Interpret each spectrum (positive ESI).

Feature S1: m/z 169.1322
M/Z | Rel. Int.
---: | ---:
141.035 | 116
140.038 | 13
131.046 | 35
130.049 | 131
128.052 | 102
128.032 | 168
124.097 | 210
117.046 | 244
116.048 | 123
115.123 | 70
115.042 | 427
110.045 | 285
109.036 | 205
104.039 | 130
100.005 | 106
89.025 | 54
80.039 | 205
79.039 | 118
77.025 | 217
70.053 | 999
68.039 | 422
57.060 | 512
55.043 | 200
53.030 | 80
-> Tentative composition C9H17N2O+. A better scan would help confirm this. Much of the strong signal is not assigned to this ion. RT 1.0 min.

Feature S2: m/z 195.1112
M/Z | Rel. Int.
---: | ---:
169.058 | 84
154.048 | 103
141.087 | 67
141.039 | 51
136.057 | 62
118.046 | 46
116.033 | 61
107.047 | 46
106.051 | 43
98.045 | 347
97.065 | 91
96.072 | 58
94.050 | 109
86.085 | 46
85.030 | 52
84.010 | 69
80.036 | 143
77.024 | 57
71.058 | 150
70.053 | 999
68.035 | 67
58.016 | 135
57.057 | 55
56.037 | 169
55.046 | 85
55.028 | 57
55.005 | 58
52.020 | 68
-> Tentative composition C10H15N2O2+. A better scan would help confirm this. RT 0.9 min.
Fragment ions: 55.028: C2H3N2+; 97.065: C6H9O+

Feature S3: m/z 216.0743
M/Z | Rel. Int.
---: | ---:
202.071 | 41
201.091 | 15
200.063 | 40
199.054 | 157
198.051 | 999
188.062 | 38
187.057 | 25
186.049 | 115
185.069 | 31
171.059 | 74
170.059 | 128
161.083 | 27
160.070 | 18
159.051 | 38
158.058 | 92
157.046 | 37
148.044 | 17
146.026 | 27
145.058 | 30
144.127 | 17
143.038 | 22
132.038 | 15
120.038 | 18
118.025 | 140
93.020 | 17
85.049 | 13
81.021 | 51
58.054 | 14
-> Tentative composition C11H10N3O2+. A better scan would help confirm this. Much of the strong signal is not assigned to this ion. RT 0.6 min.

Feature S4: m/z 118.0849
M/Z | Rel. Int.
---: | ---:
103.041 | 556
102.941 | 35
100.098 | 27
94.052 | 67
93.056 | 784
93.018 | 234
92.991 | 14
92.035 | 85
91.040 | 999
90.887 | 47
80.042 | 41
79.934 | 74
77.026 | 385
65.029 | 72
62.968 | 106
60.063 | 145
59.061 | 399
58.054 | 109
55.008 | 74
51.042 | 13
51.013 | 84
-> Ion formula C5H12NO2+; adduct and structure open. A better scan would help confirm this. Much of the strong signal is not assigned to this ion. RT 0.6 min.

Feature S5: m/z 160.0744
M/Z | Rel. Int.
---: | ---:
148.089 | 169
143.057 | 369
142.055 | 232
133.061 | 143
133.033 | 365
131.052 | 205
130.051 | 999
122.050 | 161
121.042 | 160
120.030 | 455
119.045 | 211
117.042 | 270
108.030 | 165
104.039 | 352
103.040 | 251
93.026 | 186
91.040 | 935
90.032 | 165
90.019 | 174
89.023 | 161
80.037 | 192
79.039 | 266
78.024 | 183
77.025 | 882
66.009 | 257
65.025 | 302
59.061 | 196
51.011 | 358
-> Tentative composition C10H10NO+. A better scan would help confirm this. Much of the strong signal is not assigned to this ion. RT 0.6 min.

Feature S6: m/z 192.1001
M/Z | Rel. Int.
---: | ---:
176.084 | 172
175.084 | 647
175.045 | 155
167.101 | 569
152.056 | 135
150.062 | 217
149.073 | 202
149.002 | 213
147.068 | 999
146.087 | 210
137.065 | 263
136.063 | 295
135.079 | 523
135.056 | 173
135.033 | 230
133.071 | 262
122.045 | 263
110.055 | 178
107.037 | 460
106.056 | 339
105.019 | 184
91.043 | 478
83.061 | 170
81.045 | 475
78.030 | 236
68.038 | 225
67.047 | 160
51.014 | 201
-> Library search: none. Formula: undetermined. Fragments with one fitting formula: 83.061 C4H7N2+. RT 0.7 min.

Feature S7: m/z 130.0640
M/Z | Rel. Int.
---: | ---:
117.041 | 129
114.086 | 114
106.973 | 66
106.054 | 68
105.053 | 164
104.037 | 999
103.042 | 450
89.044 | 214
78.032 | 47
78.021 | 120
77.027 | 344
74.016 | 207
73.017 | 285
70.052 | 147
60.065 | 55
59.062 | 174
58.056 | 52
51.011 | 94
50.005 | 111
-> Ion formula C9H8N+; adduct and structure open. A better scan would help confirm this. RT 0.9 min.

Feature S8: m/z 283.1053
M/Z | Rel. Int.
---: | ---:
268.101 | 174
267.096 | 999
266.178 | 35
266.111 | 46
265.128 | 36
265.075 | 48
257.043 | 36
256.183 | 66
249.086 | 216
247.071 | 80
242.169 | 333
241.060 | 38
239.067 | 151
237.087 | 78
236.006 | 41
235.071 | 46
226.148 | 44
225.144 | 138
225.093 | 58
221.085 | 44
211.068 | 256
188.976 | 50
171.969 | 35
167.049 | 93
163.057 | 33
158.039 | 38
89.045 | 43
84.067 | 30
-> Tentative composition C16H15N2O3+. A better scan would help confirm this. RT 1.0 min.

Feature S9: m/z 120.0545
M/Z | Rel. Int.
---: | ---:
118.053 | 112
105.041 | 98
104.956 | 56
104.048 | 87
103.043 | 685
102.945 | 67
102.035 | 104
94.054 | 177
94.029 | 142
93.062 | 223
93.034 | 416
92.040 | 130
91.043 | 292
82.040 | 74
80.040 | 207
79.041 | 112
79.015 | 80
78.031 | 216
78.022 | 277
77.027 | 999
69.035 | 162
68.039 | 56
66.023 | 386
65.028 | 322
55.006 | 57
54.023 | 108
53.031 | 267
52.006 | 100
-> Ion formula C6H6N3+; adduct and structure open. A better scan would help confirm this. RT 0.8 min.

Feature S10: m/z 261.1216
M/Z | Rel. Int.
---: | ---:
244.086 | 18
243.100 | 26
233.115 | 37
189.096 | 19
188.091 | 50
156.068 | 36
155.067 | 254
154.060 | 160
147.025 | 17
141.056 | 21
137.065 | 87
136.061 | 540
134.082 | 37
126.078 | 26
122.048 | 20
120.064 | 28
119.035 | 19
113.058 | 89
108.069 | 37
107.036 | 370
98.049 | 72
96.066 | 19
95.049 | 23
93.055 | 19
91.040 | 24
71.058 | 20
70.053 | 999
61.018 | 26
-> Tentatively cyclo(tyrosyl-prolyl), O=C1NC(Cc2ccc(O)cc2)C(=O)N2CCCC12 or a related isomer (C14H16N2O3, [M+H]+). A better scan would help confirm this. RT 0.9 min.
Ranked candidates for C14H16N2O3 [M+H]+: cyclo(tyrosyl-prolyl), O=C1NC(Cc2ccc(O)cc2)C(=O)N2CCCC12 0.52; none of these 0.48

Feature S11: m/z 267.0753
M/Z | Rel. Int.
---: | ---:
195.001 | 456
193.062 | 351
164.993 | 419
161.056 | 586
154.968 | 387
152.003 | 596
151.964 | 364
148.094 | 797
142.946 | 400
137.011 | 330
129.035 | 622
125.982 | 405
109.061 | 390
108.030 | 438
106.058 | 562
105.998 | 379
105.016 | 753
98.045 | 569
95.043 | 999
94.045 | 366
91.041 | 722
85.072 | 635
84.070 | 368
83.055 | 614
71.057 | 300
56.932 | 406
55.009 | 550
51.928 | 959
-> Tentative composition C10H16N2NaO3S+. A better scan would help confirm this. Much of the strong signal is not assigned to this ion. RT 0.5 min.

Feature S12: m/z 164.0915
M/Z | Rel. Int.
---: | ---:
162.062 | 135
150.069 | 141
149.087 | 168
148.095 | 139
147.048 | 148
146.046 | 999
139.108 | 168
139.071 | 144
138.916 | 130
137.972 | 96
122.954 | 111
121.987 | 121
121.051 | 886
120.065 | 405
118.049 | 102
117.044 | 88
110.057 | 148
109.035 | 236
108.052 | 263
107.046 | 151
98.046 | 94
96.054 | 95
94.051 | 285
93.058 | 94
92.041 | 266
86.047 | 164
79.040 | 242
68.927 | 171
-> Tentative composition C7H10N5+. A better scan would help confirm this. RT 0.5 min.

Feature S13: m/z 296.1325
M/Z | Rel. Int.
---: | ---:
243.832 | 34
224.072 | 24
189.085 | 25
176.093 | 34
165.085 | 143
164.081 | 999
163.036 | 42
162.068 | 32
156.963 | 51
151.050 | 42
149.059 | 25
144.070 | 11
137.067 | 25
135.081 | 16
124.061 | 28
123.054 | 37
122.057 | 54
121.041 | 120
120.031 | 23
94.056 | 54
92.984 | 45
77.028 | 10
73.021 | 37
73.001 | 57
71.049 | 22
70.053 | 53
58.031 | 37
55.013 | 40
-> C12H18N5O4+; most likely C12H17N5O4 as [M+H]+. No structure assigned. A better scan would help confirm this. RT 0.7 min.
Ranked candidates for C12H17N5O4 [M+H]+: N6,N6-Dimethyladenosine, CN(C)c1ncnc2c1ncn2C1OC(CO)C(O)C1O 0.08; 2-[6-(dimethylamino)purin-9-yl]oxane-3,4,5-triol, CN(C)c1ncnc2c1ncn2C1OCC(O)C(O)C1O 0.03; none of these 0.89
Fragment ions: 121.041: C6H5N2O+; 151.050: C7H7N2O2+; 164.081: C8H10N3O+

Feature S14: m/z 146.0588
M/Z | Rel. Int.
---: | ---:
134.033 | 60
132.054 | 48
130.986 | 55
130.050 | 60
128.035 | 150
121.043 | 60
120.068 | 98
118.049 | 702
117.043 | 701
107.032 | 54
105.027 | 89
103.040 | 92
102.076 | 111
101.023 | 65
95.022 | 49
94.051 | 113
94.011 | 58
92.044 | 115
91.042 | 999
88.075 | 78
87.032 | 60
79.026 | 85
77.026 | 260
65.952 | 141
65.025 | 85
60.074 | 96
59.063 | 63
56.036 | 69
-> Tentative composition C9H8NO+. A better scan would help confirm this. RT 0.6 min.

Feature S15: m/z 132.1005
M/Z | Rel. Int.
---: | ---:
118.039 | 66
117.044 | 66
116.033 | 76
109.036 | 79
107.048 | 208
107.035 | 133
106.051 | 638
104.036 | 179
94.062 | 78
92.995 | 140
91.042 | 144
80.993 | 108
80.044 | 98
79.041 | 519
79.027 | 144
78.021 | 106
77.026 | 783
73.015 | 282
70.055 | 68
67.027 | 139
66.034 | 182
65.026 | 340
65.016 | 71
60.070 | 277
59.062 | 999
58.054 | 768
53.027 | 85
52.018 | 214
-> Tentative composition C6H14NO2+. A better scan would help confirm this. Much of the strong signal is not assigned to this ion. RT 0.5 min.

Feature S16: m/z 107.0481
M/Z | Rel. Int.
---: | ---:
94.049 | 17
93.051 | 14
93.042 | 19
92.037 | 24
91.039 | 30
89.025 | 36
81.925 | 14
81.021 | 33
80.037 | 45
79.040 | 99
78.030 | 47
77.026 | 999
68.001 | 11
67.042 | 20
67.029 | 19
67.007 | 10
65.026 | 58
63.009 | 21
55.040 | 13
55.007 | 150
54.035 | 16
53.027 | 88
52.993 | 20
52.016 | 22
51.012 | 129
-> Tentative composition C7H7O+. A better scan would help confirm this. Much of the strong signal is not assigned to this ion. RT 1.0 min.

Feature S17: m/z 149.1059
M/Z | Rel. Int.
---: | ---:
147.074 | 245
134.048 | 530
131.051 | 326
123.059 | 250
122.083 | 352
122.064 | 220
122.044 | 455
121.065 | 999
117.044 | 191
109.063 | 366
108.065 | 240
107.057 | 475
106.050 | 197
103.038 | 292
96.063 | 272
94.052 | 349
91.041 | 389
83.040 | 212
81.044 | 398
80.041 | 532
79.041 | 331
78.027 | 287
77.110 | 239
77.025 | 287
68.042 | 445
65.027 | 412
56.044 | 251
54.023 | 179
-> Tentative composition C9H13N2+. A better scan would help confirm this. RT 0.8 min.

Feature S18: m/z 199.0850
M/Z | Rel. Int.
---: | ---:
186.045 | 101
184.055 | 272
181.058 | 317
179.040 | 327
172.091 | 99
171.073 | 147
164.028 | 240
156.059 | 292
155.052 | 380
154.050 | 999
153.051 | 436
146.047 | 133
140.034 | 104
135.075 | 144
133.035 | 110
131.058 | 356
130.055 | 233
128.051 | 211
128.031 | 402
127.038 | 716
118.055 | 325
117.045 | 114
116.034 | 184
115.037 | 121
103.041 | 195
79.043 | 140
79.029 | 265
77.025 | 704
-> Ion formula C12H11N2O+; adduct and structure open. A better scan would help confirm this. Much of the strong signal is not assigned to this ion. RT 1.1 min.

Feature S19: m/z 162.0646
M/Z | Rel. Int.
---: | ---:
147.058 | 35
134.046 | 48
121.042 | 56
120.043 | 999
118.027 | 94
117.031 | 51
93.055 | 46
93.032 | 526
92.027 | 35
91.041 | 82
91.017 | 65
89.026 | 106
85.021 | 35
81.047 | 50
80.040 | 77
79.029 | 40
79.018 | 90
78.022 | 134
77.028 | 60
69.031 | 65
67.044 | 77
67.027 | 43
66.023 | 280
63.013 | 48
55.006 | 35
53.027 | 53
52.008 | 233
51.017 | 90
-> C8H8N3O+; most likely C8H7N3O as [M+H]+. No structure assigned. A better scan would help confirm this. RT 0.8 min.
Ranked candidates for C8H7N3O [M+H]+: 4-Acetylimidazo[4,5-c]pyridine, CC(=O)c1nccc2nc[nH]c12 0.10; 1-(7H-pyrrolo[2,3-d]pyrimidin-2-yl)ethanone, CC(=O)c1ncc2cc[nH]c2n1 0.04; none of these 0.86
Fragment ions: 79.018: C5H3O+; 79.029: C4H3N2+; 118.027: C7H4NO+; 120.043: C7H6NO+

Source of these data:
Source: Antarctic bacteria
Instrument: Agilent QTOF
Medium: GYA
Treatment: untreated control
Project: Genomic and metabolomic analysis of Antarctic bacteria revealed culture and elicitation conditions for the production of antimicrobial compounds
